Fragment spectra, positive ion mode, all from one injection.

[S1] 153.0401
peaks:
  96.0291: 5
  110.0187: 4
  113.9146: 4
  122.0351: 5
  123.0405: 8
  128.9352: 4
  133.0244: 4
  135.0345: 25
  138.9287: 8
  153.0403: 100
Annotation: Ion formula probably C5H5N4O2+. A better scan would help confirm this. RT 249 s.

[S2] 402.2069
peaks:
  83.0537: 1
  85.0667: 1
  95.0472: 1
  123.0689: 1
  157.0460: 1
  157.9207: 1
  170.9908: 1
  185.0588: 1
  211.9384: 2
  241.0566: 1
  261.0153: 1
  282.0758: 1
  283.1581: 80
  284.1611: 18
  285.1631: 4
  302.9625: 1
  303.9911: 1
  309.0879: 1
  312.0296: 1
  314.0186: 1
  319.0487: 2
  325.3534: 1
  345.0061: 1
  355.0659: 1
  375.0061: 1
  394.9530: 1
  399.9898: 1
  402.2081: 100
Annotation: Ranked ion formulas (unconfirmed): C26H28NO3+ (score 0.55, explains 51%). The first would be C26H27NO3 as [M+H]+. RT 282 s.

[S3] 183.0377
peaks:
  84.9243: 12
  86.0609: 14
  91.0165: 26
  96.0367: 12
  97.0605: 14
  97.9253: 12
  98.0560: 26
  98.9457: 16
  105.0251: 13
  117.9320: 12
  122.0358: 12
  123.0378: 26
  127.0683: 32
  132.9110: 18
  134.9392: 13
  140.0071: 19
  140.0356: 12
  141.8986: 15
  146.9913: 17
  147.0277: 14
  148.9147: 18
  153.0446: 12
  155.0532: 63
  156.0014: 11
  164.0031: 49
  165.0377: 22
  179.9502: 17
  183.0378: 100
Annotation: Small ions: 86.0609 C4H8NO+. RT 245 s.

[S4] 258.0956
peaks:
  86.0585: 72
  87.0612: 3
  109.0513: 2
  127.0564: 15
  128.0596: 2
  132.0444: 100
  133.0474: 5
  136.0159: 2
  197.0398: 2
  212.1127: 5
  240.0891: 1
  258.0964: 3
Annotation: Ranked ion formulas (unconfirmed): C15H16NOS+ (score 0.70, explains 72%). The first would be C15H15NOS as [M+H]+. If C15H16NOS+: fragment formulas: 132.0444 C8H6NO+, 86.0585 C4H8NO+. RT 224 s.

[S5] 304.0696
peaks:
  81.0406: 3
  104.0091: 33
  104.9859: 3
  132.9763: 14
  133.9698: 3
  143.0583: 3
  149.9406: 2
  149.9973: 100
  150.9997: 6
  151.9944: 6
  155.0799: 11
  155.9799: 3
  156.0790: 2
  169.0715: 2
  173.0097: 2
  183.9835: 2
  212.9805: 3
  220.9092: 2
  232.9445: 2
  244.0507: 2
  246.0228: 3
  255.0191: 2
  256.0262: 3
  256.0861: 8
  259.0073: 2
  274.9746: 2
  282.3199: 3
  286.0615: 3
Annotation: Ranked ion formulas (unconfirmed): C10H15N3O6P+ (score 0.09, explains 78%). RT 246 s.

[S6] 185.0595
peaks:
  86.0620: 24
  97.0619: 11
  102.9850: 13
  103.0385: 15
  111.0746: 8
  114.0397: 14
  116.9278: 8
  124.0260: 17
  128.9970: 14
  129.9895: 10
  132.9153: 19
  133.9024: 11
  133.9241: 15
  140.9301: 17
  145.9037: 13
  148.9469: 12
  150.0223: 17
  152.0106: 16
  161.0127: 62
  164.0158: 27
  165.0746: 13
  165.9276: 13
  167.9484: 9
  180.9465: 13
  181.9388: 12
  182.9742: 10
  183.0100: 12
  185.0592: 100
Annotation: Mass differences fit H2O + NH3 to 150.0223, C4H8 to 128.9970. RT 280 s.

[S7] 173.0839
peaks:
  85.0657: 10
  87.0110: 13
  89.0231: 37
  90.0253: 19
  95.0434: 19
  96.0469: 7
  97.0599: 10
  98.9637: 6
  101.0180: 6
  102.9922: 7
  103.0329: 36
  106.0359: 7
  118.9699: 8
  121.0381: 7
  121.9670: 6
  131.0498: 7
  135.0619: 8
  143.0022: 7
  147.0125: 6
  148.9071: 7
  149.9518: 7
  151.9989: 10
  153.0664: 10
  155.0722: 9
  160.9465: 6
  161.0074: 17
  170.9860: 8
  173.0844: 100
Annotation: Mass differences fit H2O to 155.0722. RT 254 s.

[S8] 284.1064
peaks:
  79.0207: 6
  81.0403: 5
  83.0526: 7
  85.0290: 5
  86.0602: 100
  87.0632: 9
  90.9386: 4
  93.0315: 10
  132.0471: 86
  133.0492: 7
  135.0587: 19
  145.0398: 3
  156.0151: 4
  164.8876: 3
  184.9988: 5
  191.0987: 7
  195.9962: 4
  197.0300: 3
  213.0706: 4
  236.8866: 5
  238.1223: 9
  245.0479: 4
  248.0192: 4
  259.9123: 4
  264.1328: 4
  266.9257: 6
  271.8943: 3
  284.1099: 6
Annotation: Ranked ion formulas (unconfirmed): C12H18N3O3S+ (score 0.36, explains 60%). Small ions: 86.0602 C4H8NO+. RT 244 s.

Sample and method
Source: Escherichia coli
MS platform: maXis 4G
Study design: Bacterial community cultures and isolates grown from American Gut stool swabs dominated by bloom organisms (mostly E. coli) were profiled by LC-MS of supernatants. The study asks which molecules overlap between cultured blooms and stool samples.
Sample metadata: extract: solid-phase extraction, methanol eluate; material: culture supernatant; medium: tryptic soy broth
Data set: AMG Bloom Attack
Accession: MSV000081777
